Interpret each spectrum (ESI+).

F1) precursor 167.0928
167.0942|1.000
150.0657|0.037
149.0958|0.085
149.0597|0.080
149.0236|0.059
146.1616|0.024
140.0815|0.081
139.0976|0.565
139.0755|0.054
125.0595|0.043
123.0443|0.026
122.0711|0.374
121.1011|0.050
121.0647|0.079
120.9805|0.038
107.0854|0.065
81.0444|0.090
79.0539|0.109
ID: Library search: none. Tentative formulas, best first: C7H11N4O+ (score 0.70, explains 48%). If C7H11N4O+: fragments: 140.0815 C6H10N3O+, 139.0976 C6H11N4+, 122.0711 C6H8N3+, 81.0444 C4H5N2+. Losses from the precursor: HCN to 140.0815, CO to 139.0976, CH3NO to 122.0711. Observed at 98 s.

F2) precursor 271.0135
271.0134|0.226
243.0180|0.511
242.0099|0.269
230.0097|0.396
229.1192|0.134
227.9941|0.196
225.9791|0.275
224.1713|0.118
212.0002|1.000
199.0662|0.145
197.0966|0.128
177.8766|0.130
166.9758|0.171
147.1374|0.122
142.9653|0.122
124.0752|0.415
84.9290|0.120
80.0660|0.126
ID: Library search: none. No confident formula. Losses from the precursor: CO to 243.0180. Observed at 210 s.

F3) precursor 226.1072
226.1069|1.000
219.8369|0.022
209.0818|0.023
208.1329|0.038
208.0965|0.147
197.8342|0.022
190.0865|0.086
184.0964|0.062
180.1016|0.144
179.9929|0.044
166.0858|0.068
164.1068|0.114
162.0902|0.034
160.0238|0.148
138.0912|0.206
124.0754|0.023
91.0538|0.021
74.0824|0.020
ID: C11H16NO4+; most likely C11H15NO4 as [M+H]+. No structure assigned. Observed at 234 s.
Peak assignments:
  m/z 91.0538 C7H7+
  m/z 124.0754 C7H10NO+
  m/z 138.0912 C8H12NO+
  m/z 162.0902 C10H12NO+
  m/z 164.1068 C10H14NO+
  m/z 166.0858 C9H12NO2+
  m/z 180.1016 C10H14NO2+
  m/z 184.0964 C9H14NO3+
  m/z 190.0865 C11H12NO2+
  m/z 208.0965 C11H14NO3+
  m/z 226.1069 C11H16NO4+ (precursor)

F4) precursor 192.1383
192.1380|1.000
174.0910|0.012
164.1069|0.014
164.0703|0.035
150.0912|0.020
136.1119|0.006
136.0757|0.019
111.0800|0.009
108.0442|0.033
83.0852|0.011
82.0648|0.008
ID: Composition C12H18NO+; not identified further. Observed at 372 s.
Peak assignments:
  m/z 82.0648 C5H8N+
  m/z 83.0852 C6H11+
  m/z 108.0442 C6H6NO+
  m/z 111.0800 C7H11O+
  m/z 136.0757 C8H10NO+
  m/z 136.1119 C9H14N+
  m/z 150.0912 C9H12NO+
  m/z 164.1069 C10H14NO+
  m/z 192.1380 C12H18NO+ (precursor)

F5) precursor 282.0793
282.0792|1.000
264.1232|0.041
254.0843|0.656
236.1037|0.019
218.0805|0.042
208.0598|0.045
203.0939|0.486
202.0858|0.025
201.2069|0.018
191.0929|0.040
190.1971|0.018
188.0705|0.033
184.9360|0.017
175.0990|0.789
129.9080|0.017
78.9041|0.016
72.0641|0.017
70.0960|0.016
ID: Tentative composition C13H16NO4S+. Observed at 419 s.
Peak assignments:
  m/z 175.0990 C11H13NO+•
  m/z 188.0705 C11H10NO2+
  m/z 203.0939 C12H13NO2+•
  m/z 208.0598 C10H10NO4+
  m/z 218.0805 C12H12NO3+
  m/z 254.0843 C12H16NO3S+
  m/z 282.0792 C13H16NO4S+ (precursor)

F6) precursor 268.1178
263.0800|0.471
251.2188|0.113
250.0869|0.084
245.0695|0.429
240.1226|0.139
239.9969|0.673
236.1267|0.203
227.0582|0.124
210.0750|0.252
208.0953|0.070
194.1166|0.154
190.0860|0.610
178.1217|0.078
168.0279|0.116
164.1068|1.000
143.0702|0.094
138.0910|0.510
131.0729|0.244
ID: C13H18NO5+; most likely C13H17NO5 as [M+H]+. No structure assigned. Observed at 462 s.
Peak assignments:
  m/z 131.0729 C9H9N+•
  m/z 138.0910 C8H12NO+
  m/z 143.0702 C7H11O3+
  m/z 164.1068 C10H14NO+
  m/z 178.1217 C11H16NO+
  m/z 190.0860 C11H12NO2+
  m/z 194.1166 C11H16NO2+
  m/z 210.0750 C10H12NO4+
  m/z 240.1226 C12H18NO4+

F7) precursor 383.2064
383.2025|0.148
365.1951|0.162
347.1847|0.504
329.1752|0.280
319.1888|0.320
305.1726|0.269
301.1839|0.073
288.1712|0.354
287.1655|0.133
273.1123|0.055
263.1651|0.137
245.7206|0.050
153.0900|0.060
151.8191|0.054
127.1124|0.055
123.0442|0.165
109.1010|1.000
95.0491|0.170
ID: C20H31O7+; most likely C20H30O7 as [M+H]+. No structure assigned. Observed at 464 s.
Peak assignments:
  m/z 95.0491 C6H7O+
  m/z 109.1010 C8H13+
  m/z 123.0442 C7H7O2+
  m/z 127.1124 C8H15O+
  m/z 153.0900 C9H13O2+
  m/z 288.1712 C18H24O3+•
  m/z 319.1888 C19H27O4+
  m/z 329.1752 C20H25O4+
  m/z 347.1847 C20H27O5+
  m/z 365.1951 C20H29O6+
  m/z 383.2025 C20H31O7+ (precursor)

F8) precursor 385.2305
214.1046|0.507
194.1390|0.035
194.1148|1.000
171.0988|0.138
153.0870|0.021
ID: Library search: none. Tentative formulas, best first: C17H34N2NaO6+ (score 0.11, explains 89%). Observed at 538 s.

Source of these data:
Source given for the study: environmental samples
MS platform: Q Exactive
Preparation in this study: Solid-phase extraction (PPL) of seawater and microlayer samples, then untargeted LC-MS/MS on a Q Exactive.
This injection: material: filter; extract: solid-phase extraction (PPL); setting: seaspray mesocosm
Dataset: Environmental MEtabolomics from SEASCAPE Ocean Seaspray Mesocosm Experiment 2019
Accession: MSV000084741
